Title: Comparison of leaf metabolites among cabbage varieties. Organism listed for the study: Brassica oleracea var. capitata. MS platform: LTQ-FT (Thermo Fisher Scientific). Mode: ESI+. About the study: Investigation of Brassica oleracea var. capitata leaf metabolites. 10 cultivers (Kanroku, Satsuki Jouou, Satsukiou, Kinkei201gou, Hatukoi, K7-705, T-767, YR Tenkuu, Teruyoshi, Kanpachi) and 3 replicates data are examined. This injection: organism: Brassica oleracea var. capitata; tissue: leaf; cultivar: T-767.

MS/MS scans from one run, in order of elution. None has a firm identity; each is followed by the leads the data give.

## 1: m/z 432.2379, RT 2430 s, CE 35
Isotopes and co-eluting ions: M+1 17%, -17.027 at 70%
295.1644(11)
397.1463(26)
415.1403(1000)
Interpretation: Best ion formula, uncertain: C24H34NO6+. A better scan would help confirm this. Some main peaks are unassigned, so the spectrum may be mixed.

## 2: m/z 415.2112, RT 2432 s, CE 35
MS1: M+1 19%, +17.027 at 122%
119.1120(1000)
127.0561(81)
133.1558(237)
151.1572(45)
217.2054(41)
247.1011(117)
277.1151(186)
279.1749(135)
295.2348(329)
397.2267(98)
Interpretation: Best ion formula, uncertain: C24H31O6+. This ion alone may not settle the call. Some main peaks are unassigned, so the spectrum may be mixed.

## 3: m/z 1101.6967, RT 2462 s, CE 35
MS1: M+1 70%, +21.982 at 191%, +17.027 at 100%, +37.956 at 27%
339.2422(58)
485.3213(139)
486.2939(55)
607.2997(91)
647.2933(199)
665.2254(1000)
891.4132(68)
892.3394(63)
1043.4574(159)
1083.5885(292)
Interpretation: [M+H]+ of C60H92N8O11; a weak lead is Aureobasidin A, CCC(C)C1NC(=O)C2CCCN2C(=O)C(Cc2ccccc2)N(C)C(=O)C(Cc2ccccc2)NC(=O)C(C(C)C)N(C)C(=O)C(C(C)CC)OC(=O)C(C(C)(C)O)N(C)C(=O)C(CC(C)C)NC(=O)C(C(C)C)N(C)C1=O or something close to it. A better scan would help confirm this. Estimated probability 0.52.
Chance of each structure for C60H92N8O11 [M+H]+: Aureobasidin A, CCC(C)C1NC(=O)C2CCCN2C(=O)C(Cc2ccccc2)N(C)C(=O)C(Cc2ccccc2)NC(=O)C(C(C)C)N(C)C(=O)C(C(C)CC)OC(=O)C(C(C)(C)O)N(C)C(=O)C(CC(C)C)NC(=O)C(C(C)C)N(C)C1=O, p=52% | CCC(C)C1OC(=O)C(C(C)(C)O)N(C)C(=O)C(CC(C)C)NC(=O)C(C(C)C)N(C)C(=O)C(CC(C)C)NC(=O)C2CCCN2C(=O)C(Cc2ccccc2)N(C)C(=O)C(Cc2ccccc2)NC(=O)C(C(C)C)N(C)C1=O, p=9% | CCC(C)C1N=C(O)C2CCCN2C(=O)C(C(O)c2ccccc2)N(C)C(=O)C(Cc2ccccc2)N=C(O)C(C(C)C)N(C)C(=O)C(C(C)CC)OC(=O)C(C(C)C)N(C)C(=O)C(CC(C)C)N=C(O)C(C(C)C)N(C)C1=O, p=5% | CCC(C)C1NC(=O)C2CCCN2C(=O)C(Cc2ccccc2)N(C)C(=O)C(Cc2ccccc2)NC(=O)C(C(C)C)N(C)C(=O)C(C(C)CC)OC(=O)C(C(O)CC)N(C)C(=O)C(CC(C)C)NC(=O)C(C(C)C)N(C)C1=O, p=4% | CCC(C)C1NC(=O)C2CCCN2C(=O)C(Cc2ccccc2)N(C)C(=O)C(Cc2ccccc2)NC(=O)C(C(C)C)N(C)C(=O)C(C(C)CC)OC(=O)C(C(C)CO)N(C)C(=O)C(CC(C)C)NC(=O)C(C(C)C)N(C)C1=O, p=3% | other, p=27%

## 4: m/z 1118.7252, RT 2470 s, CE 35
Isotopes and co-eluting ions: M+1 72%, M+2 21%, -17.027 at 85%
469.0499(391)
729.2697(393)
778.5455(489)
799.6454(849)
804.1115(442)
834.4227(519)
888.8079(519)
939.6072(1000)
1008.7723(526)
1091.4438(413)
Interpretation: Best ion formula, uncertain: C60H96N9O11+. This ion alone may not settle the call. Estimated probability 0.74.

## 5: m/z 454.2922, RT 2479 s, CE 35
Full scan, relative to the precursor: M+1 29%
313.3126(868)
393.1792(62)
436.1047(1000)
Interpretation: Best ion formula, uncertain: C21H45NO7P+. A better scan would help confirm this. Some main peaks are unassigned, so the spectrum may be mixed.

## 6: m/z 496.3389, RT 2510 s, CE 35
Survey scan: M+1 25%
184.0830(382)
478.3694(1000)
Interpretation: Best ion formula, uncertain: C24H51NO7P+. A better scan would help confirm this. Some main peaks are unassigned, so the spectrum may be mixed.

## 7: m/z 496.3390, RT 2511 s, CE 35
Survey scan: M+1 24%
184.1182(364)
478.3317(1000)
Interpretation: Best ion formula, uncertain: C24H51NO7P+. A better scan would help confirm this. Estimated probability 0.70.
Fragment ions: 478.3317 C24H49NO6P+

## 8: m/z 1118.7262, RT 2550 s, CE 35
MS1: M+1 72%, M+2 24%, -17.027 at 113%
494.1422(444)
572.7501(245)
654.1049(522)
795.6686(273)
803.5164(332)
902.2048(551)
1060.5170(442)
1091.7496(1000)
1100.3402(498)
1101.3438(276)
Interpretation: Best ion formula, uncertain: C60H96N9O11+. This ion alone may not settle the call. Some main peaks are unassigned, so the spectrum may be mixed.

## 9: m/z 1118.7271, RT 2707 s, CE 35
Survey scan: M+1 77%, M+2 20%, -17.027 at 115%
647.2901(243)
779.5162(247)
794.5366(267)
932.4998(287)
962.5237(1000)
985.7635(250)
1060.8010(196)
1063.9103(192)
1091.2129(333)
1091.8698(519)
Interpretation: Best ion formula, uncertain: C60H96N9O11+. This ion alone may not settle the call. Some main peaks are unassigned, so the spectrum may be mixed.

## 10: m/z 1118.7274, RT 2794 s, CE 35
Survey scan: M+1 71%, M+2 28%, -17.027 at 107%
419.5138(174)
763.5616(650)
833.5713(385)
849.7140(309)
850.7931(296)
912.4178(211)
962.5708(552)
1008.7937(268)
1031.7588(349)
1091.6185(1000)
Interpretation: Best ion formula, uncertain: C60H96N9O11+. This ion alone may not settle the call. Some main peaks are unassigned, so the spectrum may be mixed.

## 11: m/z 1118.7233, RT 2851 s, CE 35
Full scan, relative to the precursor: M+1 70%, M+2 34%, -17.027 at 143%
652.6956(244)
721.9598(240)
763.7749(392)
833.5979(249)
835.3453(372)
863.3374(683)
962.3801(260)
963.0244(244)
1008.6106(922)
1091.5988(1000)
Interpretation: Best ion formula, uncertain: C60H96N9O11+. This ion alone may not settle the call. Some main peaks are unassigned, so the spectrum may be mixed.

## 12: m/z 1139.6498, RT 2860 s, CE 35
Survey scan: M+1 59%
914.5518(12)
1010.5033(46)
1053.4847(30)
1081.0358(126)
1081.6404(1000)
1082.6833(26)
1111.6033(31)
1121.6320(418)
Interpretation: [M+K]+ of C60H92N8O11; a weak lead is Aureobasidin A, CCC(C)C1NC(=O)C2CCCN2C(=O)C(Cc2ccccc2)N(C)C(=O)C(Cc2ccccc2)NC(=O)C(C(C)C)N(C)C(=O)C(C(C)CC)OC(=O)C(C(C)(C)O)N(C)C(=O)C(CC(C)C)NC(=O)C(C(C)C)N(C)C1=O or something close to it. This ion alone may not settle the call. Estimated probability 0.52.
Fragment ions: 1010.5033 C52H73KN7O11+ | 1121.6320 C60H90KN8O10+

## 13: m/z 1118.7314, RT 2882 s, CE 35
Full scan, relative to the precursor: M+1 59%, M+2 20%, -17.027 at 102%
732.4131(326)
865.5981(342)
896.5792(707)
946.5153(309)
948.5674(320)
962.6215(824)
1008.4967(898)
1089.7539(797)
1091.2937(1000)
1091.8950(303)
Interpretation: Best ion formula, uncertain: C60H96N9O11+. This ion alone may not settle the call. Some main peaks are unassigned, so the spectrum may be mixed.

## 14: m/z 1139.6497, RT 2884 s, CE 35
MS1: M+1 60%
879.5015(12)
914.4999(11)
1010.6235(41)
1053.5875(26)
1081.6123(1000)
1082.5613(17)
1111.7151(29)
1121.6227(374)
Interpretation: [M+K]+ of C60H92N8O11; a weak lead is Aureobasidin A, CCC(C)C1NC(=O)C2CCCN2C(=O)C(Cc2ccccc2)N(C)C(=O)C(Cc2ccccc2)NC(=O)C(C(C)C)N(C)C(=O)C(C(C)CC)OC(=O)C(C(C)(C)O)N(C)C(=O)C(CC(C)C)NC(=O)C(C(C)C)N(C)C1=O or something close to it. This ion alone may not settle the call. Estimated probability 0.52.
Fragment ions: 1081.6123 C57H86KN8O10+

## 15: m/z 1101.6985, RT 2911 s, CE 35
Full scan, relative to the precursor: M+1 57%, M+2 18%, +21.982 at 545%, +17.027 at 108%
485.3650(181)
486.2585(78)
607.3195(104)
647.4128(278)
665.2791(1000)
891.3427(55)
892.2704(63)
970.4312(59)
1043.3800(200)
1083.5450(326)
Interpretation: [M+H]+ of C60H92N8O11; a weak lead is Aureobasidin A, CCC(C)C1NC(=O)C2CCCN2C(=O)C(Cc2ccccc2)N(C)C(=O)C(Cc2ccccc2)NC(=O)C(C(C)C)N(C)C(=O)C(C(C)CC)OC(=O)C(C(C)(C)O)N(C)C(=O)C(CC(C)C)NC(=O)C(C(C)C)N(C)C1=O or something close to it. A better scan would help confirm this. Estimated probability 0.52.
Chance of each structure for C60H92N8O11 [M+H]+: Aureobasidin A, CCC(C)C1NC(=O)C2CCCN2C(=O)C(Cc2ccccc2)N(C)C(=O)C(Cc2ccccc2)NC(=O)C(C(C)C)N(C)C(=O)C(C(C)CC)OC(=O)C(C(C)(C)O)N(C)C(=O)C(CC(C)C)NC(=O)C(C(C)C)N(C)C1=O, p=52% | CCC(C)C1OC(=O)C(C(C)(C)O)N(C)C(=O)C(CC(C)C)NC(=O)C(C(C)C)N(C)C(=O)C(CC(C)C)NC(=O)C2CCCN2C(=O)C(Cc2ccccc2)N(C)C(=O)C(Cc2ccccc2)NC(=O)C(C(C)C)N(C)C1=O, p=9% | CCC(C)C1NC(=O)C2CCCN2C(=O)C(Cc2ccccc2)N(C)C(=O)C(Cc2ccccc2)NC(=O)C(C(C)C)N(C)C(=O)C(C(C)CC)OC(=O)C(C(O)CC)N(C)C(=O)C(CC(C)C)NC(=O)C(C(C)C)N(C)C1=O, p=5% | CCC(C)C1N=C(O)C2CCCN2C(=O)C(C(O)c2ccccc2)N(C)C(=O)C(Cc2ccccc2)N=C(O)C(C(C)C)N(C)C(=O)C(C(C)CC)OC(=O)C(C(C)C)N(C)C(=O)C(CC(C)C)N=C(O)C(C(C)C)N(C)C1=O, p=4% | other, p=30%
Fragment ions: 665.2791 C34H41N4O10+

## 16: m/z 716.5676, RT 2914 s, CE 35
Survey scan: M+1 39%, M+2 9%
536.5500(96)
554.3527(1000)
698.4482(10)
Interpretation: Best ion formula, uncertain: C40H78NO9+. A better scan would help confirm this. Some main peaks are unassigned, so the spectrum may be mixed.

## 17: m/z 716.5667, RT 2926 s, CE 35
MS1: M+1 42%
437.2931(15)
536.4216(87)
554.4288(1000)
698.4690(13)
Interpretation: Best ion formula, uncertain: C40H78NO9+. A better scan would help confirm this. Estimated probability 0.71.
Fragment ions: 554.4288 C28H60NO9+

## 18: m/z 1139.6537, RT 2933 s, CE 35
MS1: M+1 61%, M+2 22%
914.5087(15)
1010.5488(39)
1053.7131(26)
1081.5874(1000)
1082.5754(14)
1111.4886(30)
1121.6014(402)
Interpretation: Likely Aureobasidin A, CCC(C)C1NC(=O)C2CCCN2C(=O)C(Cc2ccccc2)N(C)C(=O)C(Cc2ccccc2)NC(=O)C(C(C)C)N(C)C(=O)C(C(C)CC)OC(=O)C(C(C)(C)O)N(C)C(=O)C(CC(C)C)NC(=O)C(C(C)C)N(C)C1=O or a close isomer (C60H92N8O11, [M+K]+). This ion alone may not settle the call. Estimated probability 0.79.

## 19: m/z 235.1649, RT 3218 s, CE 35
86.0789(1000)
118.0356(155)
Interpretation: Composition C10H23N2O4+; not identified further. A better scan would help confirm this. Some main peaks are unassigned, so the spectrum may be mixed. The spectrum may be mixed.

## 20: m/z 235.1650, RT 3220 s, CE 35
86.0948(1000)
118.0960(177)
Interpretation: Composition C10H23N2O4+; not identified further. A better scan would help confirm this. Estimated probability 0.97. The spectrum may be mixed.
Fragment ions: 86.0948 C5H12N+

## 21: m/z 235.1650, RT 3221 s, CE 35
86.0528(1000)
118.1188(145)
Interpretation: Composition C10H23N2O4+; not identified further. A better scan would help confirm this. Some main peaks are unassigned, so the spectrum may be mixed. The spectrum may be mixed.

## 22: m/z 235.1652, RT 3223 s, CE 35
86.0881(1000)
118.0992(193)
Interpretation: Composition C10H23N2O4+; not identified further. A better scan would help confirm this. Some main peaks are unassigned, so the spectrum may be mixed. The spectrum may be mixed.

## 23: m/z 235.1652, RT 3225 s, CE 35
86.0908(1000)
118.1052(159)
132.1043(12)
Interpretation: Composition C10H23N2O4+; not identified further. A better scan would help confirm this. Some main peaks are unassigned, so the spectrum may be mixed. The spectrum may be mixed.

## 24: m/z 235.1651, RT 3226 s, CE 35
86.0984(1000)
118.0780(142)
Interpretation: Composition C10H23N2O4+; not identified further. A better scan would help confirm this. Some main peaks are unassigned, so the spectrum may be mixed. The spectrum may be mixed.

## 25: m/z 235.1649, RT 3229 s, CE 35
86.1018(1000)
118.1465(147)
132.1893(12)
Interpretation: Composition C10H23N2O4+; not identified further. A better scan would help confirm this. Some main peaks are unassigned, so the spectrum may be mixed. The spectrum may be mixed.

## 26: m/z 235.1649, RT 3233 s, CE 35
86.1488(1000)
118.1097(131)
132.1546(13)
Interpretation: Composition C10H23N2O4+; not identified further. A better scan would help confirm this. Some main peaks are unassigned, so the spectrum may be mixed. The spectrum may be mixed.

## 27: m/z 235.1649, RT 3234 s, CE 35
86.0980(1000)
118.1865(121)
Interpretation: Composition C10H23N2O4+; not identified further. A better scan would help confirm this. Estimated probability 0.97. The spectrum may be mixed.
Fragment ions: 86.0980 C5H12N+

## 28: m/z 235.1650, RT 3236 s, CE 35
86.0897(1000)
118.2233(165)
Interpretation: Composition C10H23N2O4+; not identified further. A better scan would help confirm this. Some main peaks are unassigned, so the spectrum may be mixed. The spectrum may be mixed.

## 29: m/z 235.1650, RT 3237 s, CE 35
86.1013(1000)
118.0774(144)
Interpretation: Composition C10H23N2O4+; not identified further. A better scan would help confirm this. Some main peaks are unassigned, so the spectrum may be mixed. The spectrum may be mixed.

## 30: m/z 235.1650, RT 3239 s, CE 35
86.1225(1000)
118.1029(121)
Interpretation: Composition C10H23N2O4+; not identified further. A better scan would help confirm this. Some main peaks are unassigned, so the spectrum may be mixed. The spectrum may be mixed.

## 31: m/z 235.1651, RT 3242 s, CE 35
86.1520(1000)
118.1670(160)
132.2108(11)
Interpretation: Composition C10H23N2O4+; not identified further. A better scan would help confirm this. Some main peaks are unassigned, so the spectrum may be mixed. The spectrum may be mixed.

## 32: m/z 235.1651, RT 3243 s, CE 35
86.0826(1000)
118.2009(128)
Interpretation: Composition C10H23N2O4+; not identified further. A better scan would help confirm this. Estimated probability 0.97. The spectrum may be mixed.

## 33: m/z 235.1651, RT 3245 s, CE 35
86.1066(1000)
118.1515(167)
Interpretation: Composition C10H23N2O4+; not identified further. A better scan would help confirm this. Some main peaks are unassigned, so the spectrum may be mixed. The spectrum may be mixed.

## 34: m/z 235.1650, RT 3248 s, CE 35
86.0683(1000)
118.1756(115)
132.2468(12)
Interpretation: Composition C10H23N2O4+; not identified further. A better scan would help confirm this. The spectrum may be mixed.
